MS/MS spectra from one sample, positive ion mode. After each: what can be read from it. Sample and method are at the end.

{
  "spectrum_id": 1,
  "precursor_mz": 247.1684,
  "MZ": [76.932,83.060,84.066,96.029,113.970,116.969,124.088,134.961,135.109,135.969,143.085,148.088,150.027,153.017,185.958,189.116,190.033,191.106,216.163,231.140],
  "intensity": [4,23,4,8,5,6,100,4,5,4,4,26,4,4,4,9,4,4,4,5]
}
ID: The ion is C12H19N6+. This scan alone may not settle the call. (p = 0.97). Elutes at 4.3 min.
Assigned peaks: m/z 191.106 C8H11N6+ (loss of C4H8); m/z 148.088 C8H10N3+ (loss of C4H9N3); m/z 124.088 C6H10N3+; m/z 83.060 C4H7N2+

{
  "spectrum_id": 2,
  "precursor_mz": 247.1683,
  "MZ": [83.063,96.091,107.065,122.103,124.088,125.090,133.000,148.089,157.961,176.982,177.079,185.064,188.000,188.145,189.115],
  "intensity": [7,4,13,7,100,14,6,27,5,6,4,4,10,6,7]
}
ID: The ion is C12H19N6+. This scan alone may not settle the call. (p = 0.96). Elutes at 4.4 min.
Assigned peaks: m/z 189.115 C10H13N4+ (loss of C2H6N2); m/z 148.089 C8H10N3+ (loss of C4H9N3); m/z 124.088 C6H10N3+

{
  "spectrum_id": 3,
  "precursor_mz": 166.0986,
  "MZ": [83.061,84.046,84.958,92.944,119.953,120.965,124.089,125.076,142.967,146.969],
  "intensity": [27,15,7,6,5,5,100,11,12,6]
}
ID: Tentative composition C8H12N3O+. This scan alone may not settle the call. Elutes at 4.5 min.

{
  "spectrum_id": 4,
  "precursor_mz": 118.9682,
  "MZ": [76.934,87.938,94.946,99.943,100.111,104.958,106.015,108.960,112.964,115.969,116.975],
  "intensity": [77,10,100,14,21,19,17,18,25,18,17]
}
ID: Reads as inorganic or metal-containing ion. This scan alone may not settle the call. (p = 0.76). Elutes at 4.4 min.

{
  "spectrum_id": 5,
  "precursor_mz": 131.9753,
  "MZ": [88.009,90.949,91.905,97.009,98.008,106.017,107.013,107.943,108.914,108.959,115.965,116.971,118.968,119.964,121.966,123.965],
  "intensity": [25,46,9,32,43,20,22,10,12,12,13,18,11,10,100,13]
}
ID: Reads as inorganic or metal-containing ion. (p = 0.80). Elutes at 4.3 min.

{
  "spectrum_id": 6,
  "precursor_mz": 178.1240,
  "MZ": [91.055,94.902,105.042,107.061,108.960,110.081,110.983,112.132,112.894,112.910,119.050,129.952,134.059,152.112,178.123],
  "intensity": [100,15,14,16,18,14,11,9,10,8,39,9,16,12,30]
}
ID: Tentative composition C11H16NO+. (p = 0.64). Elutes at 4.4 min.
Assigned peaks: m/z 178.123 C11H16NO+ precursor; m/z 134.059 C8H8NO+ (loss of C3H8); m/z 119.050 C8H7O+ (loss of C3H9N); m/z 91.055 C7H7+ (loss of C4H9NO)

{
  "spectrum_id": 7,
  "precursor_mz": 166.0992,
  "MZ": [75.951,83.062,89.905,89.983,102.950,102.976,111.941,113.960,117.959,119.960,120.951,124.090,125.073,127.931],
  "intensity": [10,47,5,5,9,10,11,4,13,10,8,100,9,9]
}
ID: Tentative composition C8H12N3O+. This scan alone may not settle the call. Much of the strong signal is not assigned to this ion. Elutes at 4.4 min.

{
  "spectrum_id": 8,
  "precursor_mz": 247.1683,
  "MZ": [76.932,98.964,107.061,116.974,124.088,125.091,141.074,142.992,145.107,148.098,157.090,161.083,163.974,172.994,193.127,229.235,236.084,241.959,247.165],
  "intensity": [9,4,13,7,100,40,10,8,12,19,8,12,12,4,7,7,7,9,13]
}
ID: The ion is C12H19N6+. This scan alone may not settle the call. (p = 0.90). Elutes at 4.4 min.
Assigned peaks: m/z 247.165 C12H19N6+ precursor; m/z 161.083 C8H9N4+ (loss of C4H10N2); m/z 124.088 C6H10N3+; m/z 107.061 C6H7N2+

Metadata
Mass spectrometer: maXis
Run type: blank
Dataset: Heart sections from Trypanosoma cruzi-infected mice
